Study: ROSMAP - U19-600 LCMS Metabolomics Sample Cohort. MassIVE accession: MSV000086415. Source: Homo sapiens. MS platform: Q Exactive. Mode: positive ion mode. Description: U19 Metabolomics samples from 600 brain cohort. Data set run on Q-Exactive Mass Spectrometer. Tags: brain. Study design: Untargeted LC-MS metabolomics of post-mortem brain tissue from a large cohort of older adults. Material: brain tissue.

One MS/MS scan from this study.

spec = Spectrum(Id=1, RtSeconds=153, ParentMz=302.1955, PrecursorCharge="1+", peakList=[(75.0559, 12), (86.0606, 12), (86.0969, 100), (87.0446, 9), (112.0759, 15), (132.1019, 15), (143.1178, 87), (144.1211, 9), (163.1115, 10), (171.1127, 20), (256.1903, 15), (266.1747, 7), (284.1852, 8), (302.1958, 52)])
Tentative composition C15H28NO5+. A better scan would help confirm this. Estimated probability 0.72.
Annotated peaks: 86.0606 = C4H8NO+ | 86.0969 = C5H12N+ | 87.0446 = C4H7O2+ | 112.0759 = C6H10NO+ | 132.1019 = C6H14NO2+ | 163.1115 = C11H15O+ | 256.1903 = C14H26NO3+ (CH2O2 lost) | 266.1747 = C15H24NO3+ (2 H2O lost) | 302.1958 = precursor
